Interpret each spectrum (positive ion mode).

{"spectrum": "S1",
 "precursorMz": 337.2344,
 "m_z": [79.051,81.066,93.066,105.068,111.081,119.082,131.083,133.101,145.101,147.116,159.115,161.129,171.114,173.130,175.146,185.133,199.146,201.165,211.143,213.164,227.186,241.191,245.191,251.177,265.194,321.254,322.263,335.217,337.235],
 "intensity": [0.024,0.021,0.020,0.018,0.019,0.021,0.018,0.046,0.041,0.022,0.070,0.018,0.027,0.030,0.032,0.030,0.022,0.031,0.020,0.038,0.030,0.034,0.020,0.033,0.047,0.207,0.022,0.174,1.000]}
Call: By mass alone: 159.115 C12H15+, 133.101 C10H13+. tR 332 s.

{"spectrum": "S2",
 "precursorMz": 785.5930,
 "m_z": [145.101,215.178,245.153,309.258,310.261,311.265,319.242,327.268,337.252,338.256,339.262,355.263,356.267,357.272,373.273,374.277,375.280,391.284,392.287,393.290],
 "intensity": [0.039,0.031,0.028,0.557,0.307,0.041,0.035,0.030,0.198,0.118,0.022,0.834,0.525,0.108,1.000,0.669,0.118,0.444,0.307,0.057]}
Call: Ion formula C48H81O8+; adduct and structure open. A better scan would help confirm this. tR 336 s.

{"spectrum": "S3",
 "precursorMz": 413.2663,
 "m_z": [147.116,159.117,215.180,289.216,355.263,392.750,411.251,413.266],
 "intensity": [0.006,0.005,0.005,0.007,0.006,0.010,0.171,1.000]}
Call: Ion formula C24H38NaO4+; adduct and structure open. A better scan would help confirm this. tR 338 s.

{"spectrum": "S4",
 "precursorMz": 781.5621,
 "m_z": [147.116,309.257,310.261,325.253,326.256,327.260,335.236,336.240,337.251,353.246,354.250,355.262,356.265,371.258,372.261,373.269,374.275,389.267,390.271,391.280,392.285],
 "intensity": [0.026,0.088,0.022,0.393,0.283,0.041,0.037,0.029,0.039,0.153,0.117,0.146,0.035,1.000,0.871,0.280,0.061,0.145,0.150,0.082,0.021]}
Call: Best ion formula, uncertain: C48H77O8+. A better scan would help confirm this. tR 339 s.

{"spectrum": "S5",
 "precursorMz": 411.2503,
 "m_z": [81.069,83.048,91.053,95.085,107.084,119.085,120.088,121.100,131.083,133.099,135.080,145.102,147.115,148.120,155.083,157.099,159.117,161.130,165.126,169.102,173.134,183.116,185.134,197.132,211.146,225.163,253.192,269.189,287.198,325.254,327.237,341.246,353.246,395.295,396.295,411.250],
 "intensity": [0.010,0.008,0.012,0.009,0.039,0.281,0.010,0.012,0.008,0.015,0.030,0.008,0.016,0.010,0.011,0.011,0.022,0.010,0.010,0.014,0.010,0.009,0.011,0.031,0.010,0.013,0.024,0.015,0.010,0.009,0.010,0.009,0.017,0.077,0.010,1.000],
 "label": ["","","C7H7+","","C8H11+","C9H11+","","C9H13+","","","C9H11O+","","C11H15+","","","","","","","","","","","","","C17H21+","C19H25+","C19H25O+","","","","","C24H33O2+ loss of H3NaO2","","","precursor"]}
Call: C24H36NaO4+; most likely C24H36O4 as [M+Na]+. No structure assigned. Class: Steroids and steroid derivatives. A better scan would help confirm this. Estimated probability 0.80. tR 342 s.
Candidates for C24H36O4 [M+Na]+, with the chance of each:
  3,12-Diketocholanic acid, CC(CCC(=O)O)C1CCC2C3CCC4CC(=O)CCC4(C)C3CC(=O)C12C 32%
  7alpha-hydroxy-3-oxochol-4-en-24-oate, CC(CCC(=O)O)C1CCC2C3C(O)CC4=CC(=O)CCC4(C)C3CCC12C 13%
  3,6-Diketocholanic acid, CC(CCC(=O)O)C1CCC2C3CC(=O)C4CC(=O)CCC4(C)C3CCC12C 7%
  CC(CCC(=O)O)C1CC(=O)C2=C3CCC4CC(O)CCC4(C)C3CCC21C 4%
  not listed 44%

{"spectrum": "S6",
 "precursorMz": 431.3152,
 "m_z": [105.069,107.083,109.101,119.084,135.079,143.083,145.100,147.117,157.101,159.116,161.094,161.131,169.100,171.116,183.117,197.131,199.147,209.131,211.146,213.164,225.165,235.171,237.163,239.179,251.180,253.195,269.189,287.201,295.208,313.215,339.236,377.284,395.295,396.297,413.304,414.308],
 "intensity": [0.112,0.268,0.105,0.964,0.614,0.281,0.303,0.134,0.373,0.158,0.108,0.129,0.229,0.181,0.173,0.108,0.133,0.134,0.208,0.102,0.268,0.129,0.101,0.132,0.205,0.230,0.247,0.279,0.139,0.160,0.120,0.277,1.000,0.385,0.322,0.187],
 "label": ["C8H9+","","C8H13+","C9H11+","C9H11O+","","C11H13+","C11H15+","C12H13+","C12H15+","","C12H17+","C13H13+","C13H15+","","C15H17+","C15H19+","C16H17+","C16H19+","","","","C18H21+","C18H23+","","","C19H25O+","","","C21H29O2+","","","","","C27H41O3+ loss of H2O","C27H42O3+•"]}
Call: Ion formula C27H43O4+; adduct and structure open. Class: Steroids and steroid derivatives. Estimated probability 1.00. tR 342 s.
Candidates, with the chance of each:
  CC(CCCC(C)C1CCC2C3C(O)CC4CC(O)C(O)CC4(C)C3CC(O)C12C)C(=O)O as [M+H-2H2O]+ 13%
  CC1=C(CCC(C)CO)OC2CC3C4CCC5CC(O)CCC5(C)C4CC(=O)C3(C)C12 as [M+H]+ 5%
  not listed 82%

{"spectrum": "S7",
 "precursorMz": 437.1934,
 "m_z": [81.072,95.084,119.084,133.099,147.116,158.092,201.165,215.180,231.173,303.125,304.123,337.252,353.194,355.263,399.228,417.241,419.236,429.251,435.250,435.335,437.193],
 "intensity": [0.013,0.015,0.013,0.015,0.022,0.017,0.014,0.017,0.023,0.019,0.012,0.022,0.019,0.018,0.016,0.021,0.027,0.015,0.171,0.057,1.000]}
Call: Best ion formula, uncertain: C24H30NaO6+. A better scan would help confirm this. tR 343 s.

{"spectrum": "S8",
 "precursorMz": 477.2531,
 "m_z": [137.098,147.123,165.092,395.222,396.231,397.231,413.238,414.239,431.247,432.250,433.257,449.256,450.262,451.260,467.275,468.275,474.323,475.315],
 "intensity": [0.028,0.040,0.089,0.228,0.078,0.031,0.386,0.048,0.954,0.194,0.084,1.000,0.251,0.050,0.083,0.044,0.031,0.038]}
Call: Losses from the precursor: CO to 449.256, CH2O2 to 431.247. tR 352 s.

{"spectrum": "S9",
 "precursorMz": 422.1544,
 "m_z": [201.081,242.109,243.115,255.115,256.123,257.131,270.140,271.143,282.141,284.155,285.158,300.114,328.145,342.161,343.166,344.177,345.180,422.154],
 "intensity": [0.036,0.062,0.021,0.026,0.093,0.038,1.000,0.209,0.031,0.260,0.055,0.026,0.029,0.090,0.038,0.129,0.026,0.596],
 "label": ["","","","","C15H15FN3+","","","","","C19H21FO+•","","","","","","","","precursor"]}
Call: [M+H]+ of C20H24FN3O4S; a weak lead is CC(C)c1nc(N(C)S(C)(=O)=O)nc(-c2ccc(F)cc2)c1C=CC1OCCO1 or something close to it. Estimated probability 0.52. tR 353 s.

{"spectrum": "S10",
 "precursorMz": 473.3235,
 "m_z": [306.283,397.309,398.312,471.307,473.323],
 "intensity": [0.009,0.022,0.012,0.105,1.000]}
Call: Ion formula C27H46NaO5+; adduct and structure open. A better scan would help confirm this. tR 361 s.

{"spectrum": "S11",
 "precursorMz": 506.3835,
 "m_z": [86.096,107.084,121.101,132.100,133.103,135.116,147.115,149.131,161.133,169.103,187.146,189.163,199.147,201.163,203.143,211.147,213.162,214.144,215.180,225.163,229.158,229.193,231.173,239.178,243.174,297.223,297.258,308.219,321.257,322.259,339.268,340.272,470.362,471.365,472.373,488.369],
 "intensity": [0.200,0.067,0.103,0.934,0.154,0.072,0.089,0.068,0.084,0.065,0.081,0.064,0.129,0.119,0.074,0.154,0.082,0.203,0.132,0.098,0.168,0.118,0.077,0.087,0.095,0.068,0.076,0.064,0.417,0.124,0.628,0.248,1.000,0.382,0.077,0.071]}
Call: Ion formula C30H52NO5+; adduct and structure open. tR 369 s.

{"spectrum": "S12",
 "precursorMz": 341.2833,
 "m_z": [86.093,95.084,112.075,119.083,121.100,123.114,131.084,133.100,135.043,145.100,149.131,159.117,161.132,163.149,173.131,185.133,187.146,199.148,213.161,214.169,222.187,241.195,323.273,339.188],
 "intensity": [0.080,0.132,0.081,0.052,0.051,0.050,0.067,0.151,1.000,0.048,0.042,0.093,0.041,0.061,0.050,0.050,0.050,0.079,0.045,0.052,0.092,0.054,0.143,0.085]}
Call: Ion formula C24H37O+; adduct and structure open. Another ion of the same compound would help confirm this. Much of the strong signal is not assigned to this ion. tR 408 s.

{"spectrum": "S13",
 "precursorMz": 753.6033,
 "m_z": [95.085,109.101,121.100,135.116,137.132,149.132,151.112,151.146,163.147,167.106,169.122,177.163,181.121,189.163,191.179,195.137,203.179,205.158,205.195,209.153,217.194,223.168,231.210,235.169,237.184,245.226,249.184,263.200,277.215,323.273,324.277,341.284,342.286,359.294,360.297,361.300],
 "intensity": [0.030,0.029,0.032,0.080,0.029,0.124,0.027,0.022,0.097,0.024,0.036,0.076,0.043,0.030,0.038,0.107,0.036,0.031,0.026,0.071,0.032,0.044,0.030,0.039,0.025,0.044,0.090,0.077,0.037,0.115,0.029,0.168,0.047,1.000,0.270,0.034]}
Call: Ion formula C48H81O6+; adduct and structure open. tR 412 s.

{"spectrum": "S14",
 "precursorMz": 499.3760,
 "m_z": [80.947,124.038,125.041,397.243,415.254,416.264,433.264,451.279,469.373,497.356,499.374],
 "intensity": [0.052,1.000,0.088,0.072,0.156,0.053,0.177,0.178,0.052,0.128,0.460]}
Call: Best ion formula, uncertain: C30H52NaO4+. A better scan would help confirm this. Much of the strong signal is not assigned to this ion. tR 414 s.

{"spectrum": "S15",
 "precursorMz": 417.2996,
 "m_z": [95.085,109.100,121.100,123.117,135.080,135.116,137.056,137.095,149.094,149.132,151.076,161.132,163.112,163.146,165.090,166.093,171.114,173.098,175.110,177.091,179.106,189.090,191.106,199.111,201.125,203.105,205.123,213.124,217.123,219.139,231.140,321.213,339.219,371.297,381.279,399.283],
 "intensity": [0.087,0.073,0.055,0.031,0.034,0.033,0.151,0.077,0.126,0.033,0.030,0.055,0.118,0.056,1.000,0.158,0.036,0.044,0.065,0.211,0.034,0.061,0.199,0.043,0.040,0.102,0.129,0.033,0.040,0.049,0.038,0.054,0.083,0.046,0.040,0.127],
 "label": ["C7H11+","C8H13+","C9H13+","","","","","C9H13O+","C10H13O+","","","C12H17+","","C12H19+","C10H13O2+","","","","C12H15O+","","","C12H13O2+","","C14H15O+","","C13H15O2+","","","","","","","","","",""]}
Call: C26H41O4+; most likely C26H40O4 as [M+H]+. No structure assigned. A better scan would help confirm this. Estimated probability 0.81. tR 424 s.
Candidates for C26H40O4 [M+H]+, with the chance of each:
  CC(=CCCCCC(C)C(=O)O)CCCC1(C)CCc2c(C)c(O)c(C)c(C)c2O1 7%
  CC(=CCCC(C)CCCC1(C)CCc2c(C)c(O)c(C)c(C)c2O1)CCC(=O)O (in silico) 5%
  not listed 88%

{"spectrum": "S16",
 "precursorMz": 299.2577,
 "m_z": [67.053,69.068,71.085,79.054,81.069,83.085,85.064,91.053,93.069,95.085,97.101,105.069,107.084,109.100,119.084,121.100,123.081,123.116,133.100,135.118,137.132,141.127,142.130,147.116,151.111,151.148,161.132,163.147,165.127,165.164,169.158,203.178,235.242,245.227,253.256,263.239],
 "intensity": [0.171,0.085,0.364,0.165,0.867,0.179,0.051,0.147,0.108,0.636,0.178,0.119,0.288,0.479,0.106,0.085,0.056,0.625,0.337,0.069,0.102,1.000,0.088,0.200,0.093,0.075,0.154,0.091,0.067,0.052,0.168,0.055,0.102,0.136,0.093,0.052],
 "label": ["C5H7+","","C5H11+","C6H7+","C6H9+","C6H11+","C5H9O+","C7H7+","C7H9+","C7H11+","C7H13+","C8H9+","C8H11+","C8H13+","C9H11+","C9H13+","","C9H15+","C10H13+","","C10H17+","C9H17O+","","C11H15+","C10H15O+","C11H19+","C12H17+","C12H19+","","","C11H21O+","C15H23+ loss of C3H12O3","C17H31+ loss of CH2O2 + H2O","","",""]}
Call: Tentatively 10-Oxooctadecanoic acid, CCCCCCCCC(=O)CCCCCCCCC(=O)O (C18H34O3, [M+H]+). Class: Fatty Acyls. Estimated probability 0.65. tR 433 s.
Candidates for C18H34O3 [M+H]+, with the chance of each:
  10-Oxooctadecanoic acid, CCCCCCCCC(=O)CCCCCCCCC(=O)O 65%
  not listed 35%

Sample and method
Source: Homo sapiens
Instrument: maXis
Preparation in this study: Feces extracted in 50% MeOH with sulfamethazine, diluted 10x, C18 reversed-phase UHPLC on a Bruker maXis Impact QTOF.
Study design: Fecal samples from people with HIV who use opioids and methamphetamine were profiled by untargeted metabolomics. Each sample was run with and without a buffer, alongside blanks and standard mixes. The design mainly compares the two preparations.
Extract: 50% methanol
Method: C18 RP-UHPLC, Bruker maXis Impact
Material: feces
Clinical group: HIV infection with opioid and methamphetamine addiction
Treatment: no buffer
Study: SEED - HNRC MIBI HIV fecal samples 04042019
Tags: CMI, SEED, HIV, fecal, Human
